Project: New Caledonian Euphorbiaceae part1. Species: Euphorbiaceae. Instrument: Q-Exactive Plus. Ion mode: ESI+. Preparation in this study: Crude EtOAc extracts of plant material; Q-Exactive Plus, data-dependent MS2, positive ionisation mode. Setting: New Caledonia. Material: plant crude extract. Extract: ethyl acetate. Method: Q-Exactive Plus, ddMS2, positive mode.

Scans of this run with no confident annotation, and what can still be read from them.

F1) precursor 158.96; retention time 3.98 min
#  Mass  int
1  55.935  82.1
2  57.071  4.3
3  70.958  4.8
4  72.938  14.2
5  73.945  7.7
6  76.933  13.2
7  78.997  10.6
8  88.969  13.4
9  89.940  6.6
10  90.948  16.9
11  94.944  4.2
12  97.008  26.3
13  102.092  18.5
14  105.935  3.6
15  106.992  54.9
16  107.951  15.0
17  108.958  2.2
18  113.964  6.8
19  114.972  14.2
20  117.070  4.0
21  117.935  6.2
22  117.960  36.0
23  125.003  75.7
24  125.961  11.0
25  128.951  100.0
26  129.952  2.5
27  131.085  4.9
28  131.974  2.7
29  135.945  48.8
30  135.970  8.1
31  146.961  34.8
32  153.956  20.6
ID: Likely inorganic or metal-containing ion. Estimated probability 0.80.

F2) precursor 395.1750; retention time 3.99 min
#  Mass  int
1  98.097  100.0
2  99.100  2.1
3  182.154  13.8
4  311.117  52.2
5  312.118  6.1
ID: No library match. No formula scored well. Fragments with one fitting formula: 98.097 C6H12N+.

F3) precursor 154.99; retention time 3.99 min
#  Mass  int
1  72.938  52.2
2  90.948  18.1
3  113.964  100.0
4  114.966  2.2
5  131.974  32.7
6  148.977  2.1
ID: Likely inorganic or metal-containing ion. Estimated probability 0.80.

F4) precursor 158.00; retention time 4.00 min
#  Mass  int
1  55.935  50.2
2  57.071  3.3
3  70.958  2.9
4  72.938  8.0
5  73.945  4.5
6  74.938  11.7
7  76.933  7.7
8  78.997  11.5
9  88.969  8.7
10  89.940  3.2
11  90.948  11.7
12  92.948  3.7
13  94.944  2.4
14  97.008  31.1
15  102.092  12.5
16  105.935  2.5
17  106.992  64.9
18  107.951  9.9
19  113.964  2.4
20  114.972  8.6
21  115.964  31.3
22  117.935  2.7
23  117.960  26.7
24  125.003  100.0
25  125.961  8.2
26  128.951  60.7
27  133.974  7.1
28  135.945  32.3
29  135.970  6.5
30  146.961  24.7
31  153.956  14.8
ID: Likely inorganic or metal-containing ion. Estimated probability 0.80.

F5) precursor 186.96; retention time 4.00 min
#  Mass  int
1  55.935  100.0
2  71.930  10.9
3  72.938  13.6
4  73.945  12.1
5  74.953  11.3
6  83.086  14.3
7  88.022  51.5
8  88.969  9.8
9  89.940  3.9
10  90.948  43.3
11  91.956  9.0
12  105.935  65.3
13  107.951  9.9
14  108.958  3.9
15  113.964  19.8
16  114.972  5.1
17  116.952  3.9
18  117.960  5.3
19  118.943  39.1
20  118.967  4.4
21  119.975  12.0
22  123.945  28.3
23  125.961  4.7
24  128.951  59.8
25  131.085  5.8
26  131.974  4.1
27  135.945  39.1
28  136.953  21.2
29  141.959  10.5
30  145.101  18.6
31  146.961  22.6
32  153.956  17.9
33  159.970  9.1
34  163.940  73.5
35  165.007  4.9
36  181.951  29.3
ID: Likely inorganic or metal-containing ion. Estimated probability 0.80.

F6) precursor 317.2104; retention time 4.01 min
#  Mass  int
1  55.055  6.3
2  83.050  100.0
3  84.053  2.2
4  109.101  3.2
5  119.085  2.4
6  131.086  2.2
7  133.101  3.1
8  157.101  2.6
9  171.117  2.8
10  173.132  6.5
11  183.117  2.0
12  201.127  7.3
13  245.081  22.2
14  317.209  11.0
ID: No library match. No formula scored well. Fragments with one fitting formula: 173.132 C13H17+, 83.050 C5H7O+, 55.055 C4H7+.

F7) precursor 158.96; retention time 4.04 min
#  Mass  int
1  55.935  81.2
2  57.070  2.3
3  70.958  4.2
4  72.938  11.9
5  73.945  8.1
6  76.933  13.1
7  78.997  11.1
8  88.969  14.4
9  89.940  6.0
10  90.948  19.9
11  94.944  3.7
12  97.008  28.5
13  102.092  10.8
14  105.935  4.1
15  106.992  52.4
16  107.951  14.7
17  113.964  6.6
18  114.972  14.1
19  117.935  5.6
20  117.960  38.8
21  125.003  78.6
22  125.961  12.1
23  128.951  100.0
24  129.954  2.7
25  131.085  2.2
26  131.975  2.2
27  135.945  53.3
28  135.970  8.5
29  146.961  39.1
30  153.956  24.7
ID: Likely inorganic or metal-containing ion. Estimated probability 0.80.

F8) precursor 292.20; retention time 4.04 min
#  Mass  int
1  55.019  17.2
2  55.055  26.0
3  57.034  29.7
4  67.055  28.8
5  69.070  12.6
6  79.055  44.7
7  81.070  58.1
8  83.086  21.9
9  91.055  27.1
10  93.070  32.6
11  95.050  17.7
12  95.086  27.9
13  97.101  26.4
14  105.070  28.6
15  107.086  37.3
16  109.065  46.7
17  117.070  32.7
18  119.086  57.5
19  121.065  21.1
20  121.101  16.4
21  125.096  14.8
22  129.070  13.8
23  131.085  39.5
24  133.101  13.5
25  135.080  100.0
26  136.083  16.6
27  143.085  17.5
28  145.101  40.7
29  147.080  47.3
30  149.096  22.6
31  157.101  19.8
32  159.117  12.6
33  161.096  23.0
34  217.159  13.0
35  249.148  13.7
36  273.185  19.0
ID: Ion formula C18H27O3+; adduct and structure open. The selected precursor is its M+1 isotope peak. Estimated probability 0.97.

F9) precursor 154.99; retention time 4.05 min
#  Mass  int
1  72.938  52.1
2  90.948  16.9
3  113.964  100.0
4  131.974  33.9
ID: Likely inorganic or metal-containing ion. Estimated probability 0.80.

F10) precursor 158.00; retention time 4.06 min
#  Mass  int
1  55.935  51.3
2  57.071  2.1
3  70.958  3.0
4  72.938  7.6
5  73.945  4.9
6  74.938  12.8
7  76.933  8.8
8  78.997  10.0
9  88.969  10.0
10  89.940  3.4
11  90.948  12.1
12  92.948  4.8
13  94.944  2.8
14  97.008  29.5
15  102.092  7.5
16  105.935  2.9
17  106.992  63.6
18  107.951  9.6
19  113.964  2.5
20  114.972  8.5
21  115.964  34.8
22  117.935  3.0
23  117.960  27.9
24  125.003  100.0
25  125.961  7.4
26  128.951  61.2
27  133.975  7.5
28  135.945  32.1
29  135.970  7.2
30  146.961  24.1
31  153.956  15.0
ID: Likely inorganic or metal-containing ion. Estimated probability 0.80.

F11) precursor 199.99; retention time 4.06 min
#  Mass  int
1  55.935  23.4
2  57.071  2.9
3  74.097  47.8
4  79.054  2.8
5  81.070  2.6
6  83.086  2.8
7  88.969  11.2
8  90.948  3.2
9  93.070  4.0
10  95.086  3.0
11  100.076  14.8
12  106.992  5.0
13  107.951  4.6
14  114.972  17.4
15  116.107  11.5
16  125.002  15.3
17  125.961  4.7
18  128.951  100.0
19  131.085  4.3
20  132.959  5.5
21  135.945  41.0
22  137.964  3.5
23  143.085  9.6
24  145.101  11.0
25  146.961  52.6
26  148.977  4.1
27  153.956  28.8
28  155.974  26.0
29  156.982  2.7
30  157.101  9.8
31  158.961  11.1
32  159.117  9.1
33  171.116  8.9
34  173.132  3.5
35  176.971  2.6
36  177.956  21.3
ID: Likely iron adduct ion: FeC4H13O3Cl+. Estimated probability 0.94.

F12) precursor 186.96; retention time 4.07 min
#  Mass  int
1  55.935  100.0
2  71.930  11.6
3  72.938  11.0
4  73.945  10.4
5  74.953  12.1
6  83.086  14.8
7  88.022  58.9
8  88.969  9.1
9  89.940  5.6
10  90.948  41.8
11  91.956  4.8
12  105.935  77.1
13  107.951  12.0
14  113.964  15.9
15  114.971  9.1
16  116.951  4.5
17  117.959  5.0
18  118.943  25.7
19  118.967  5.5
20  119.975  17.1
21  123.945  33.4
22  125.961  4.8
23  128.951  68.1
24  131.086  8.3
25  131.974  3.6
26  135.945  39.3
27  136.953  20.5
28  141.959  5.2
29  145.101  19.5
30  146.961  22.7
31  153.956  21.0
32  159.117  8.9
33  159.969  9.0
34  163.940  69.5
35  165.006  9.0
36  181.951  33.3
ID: Likely inorganic or metal-containing ion. Estimated probability 0.80.

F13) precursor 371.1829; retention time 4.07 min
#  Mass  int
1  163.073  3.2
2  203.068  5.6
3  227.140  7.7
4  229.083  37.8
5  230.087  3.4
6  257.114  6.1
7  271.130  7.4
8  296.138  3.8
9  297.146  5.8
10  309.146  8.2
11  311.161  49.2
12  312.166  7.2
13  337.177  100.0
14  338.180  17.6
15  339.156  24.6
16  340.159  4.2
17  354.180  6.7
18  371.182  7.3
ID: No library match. No formula scored well.

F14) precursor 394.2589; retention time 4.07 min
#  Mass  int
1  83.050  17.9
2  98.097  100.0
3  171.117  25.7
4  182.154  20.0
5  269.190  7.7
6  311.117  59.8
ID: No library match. No formula scored well. Fragments with one fitting formula: 171.117 C13H15+, 98.097 C6H12N+, 83.050 C5H7O+.

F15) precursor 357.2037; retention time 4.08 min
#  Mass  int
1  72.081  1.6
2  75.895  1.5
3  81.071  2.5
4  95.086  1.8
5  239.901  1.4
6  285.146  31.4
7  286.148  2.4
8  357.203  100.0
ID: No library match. No formula scored well. Fragments with one fitting formula: 95.086 C7H11+, 81.071 C6H9+, 72.081 C4H10N+.
